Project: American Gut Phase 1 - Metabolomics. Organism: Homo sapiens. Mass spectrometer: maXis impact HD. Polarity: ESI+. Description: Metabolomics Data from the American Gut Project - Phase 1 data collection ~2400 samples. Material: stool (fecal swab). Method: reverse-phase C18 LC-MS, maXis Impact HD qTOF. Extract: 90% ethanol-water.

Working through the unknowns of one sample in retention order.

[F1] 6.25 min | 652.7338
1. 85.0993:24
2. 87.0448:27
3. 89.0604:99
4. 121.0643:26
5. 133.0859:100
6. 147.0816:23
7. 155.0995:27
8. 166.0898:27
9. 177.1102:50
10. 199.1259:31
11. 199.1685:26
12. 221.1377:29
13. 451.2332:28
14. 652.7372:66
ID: Fragments with one fitting formula: 89.0604 C4H9O2+, 87.0448 C4H7O2+. Possible markers: 89.0604 (polyethylene glycol unit).

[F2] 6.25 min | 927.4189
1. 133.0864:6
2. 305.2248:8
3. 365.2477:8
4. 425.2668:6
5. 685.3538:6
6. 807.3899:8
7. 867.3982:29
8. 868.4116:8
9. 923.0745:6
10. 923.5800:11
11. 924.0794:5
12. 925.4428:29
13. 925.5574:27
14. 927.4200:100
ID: Neutral losses: C2H4O2 to 867.3982.

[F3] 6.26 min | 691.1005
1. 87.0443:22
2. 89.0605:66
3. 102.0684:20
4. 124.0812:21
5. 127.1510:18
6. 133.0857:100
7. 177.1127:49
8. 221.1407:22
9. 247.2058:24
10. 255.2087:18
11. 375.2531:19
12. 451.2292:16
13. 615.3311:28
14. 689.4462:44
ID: Fragments with one fitting formula: 87.0443 C4H7O2+.

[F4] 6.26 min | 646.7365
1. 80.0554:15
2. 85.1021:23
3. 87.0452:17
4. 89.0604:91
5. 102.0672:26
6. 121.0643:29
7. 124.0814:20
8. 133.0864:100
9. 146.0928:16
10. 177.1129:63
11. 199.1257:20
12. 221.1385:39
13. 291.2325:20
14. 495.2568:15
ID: Fragments with one fitting formula: 89.0604 C4H9O2+. Possible markers: 89.0604 (polyethylene glycol unit).

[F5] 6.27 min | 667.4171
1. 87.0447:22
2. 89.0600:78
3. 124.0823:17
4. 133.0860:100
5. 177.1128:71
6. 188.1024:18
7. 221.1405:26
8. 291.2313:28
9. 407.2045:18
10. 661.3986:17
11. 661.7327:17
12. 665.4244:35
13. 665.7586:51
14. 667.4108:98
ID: Fragments with one fitting formula: 89.0600 C4H9O2+, 87.0447 C4H7O2+. Possible markers: 89.0600 (polyethylene glycol unit).

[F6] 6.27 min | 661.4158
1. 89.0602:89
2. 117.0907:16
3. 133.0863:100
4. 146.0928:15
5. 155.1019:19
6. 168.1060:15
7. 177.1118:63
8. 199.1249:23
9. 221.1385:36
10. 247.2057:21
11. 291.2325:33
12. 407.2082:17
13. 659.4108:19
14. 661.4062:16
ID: Fragments with one fitting formula: 89.0602 C4H9O2+. Possible markers: 89.0602 (polyethylene glycol unit).

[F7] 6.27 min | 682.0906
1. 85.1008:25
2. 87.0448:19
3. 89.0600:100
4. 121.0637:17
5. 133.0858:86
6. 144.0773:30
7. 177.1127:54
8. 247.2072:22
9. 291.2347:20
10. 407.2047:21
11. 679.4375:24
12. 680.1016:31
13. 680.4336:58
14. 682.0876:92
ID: Fragments with one fitting formula: 89.0600 C4H9O2+, 87.0448 C4H7O2+, 85.1008 C6H13+. Possible markers: 89.0600 (polyethylene glycol unit).

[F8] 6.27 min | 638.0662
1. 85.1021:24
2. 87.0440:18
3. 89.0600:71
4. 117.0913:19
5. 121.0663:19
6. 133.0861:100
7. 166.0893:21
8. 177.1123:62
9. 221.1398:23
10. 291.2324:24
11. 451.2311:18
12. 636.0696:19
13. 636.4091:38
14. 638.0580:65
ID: Fragments with one fitting formula: 117.0913 C6H13O2+, 89.0600 C4H9O2+, 87.0440 C4H7O2+. Possible markers: 89.0600 (polyethylene glycol unit).
